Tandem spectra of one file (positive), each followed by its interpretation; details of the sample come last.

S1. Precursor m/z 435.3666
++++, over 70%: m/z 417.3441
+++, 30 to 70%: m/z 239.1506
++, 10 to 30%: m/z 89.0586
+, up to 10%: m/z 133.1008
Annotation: Ion C24H51O6+, likely [M+H]+ of C24H50O6; structure open. Observed at 2.5 min.

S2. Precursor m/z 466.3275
++++, over 70%: m/z 466.3263 [precursor]
+++, 30 to 70%: m/z 294.3134 [C20H40N+]
++, 10 to 30%: m/z 239.1471	312.3274 [C20H42NO+]	431.3506	448.3150 [C23H47NO5P+ (H2O lost)]
+, up to 10%: m/z 133.0866	155.0095 [C3H8O5P+]	392.2941 [C20H43NO4P+ (C3H6O2 lost)]	403.3571	413.3348	423.2842 [C21H44O6P+ (C2H5N lost)]	449.3641	449.3857
Annotation: Ion C23H49NO6P+, likely [M+H]+ of C23H48NO6P; structure open. Likely class: Glycerophospholipids. Confidence 0.86. Observed at 3.0 min.
Candidates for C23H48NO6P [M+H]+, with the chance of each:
11% CCCCCCCCC=CCCCCCCCCNCCOP(=O)(O)OCC(O)CO (in silico)
6% CCCCCCCCC=CCCCCCCCCC(CN)OP(=O)(O)OCC(O)CO
83% something else

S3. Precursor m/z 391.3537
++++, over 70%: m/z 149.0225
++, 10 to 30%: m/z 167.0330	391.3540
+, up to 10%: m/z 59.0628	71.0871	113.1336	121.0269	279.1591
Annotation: Best ion formula, uncertain: C21H47N2O4+. Another ion of the same compound would help confirm this. Observed at 2.3 min.

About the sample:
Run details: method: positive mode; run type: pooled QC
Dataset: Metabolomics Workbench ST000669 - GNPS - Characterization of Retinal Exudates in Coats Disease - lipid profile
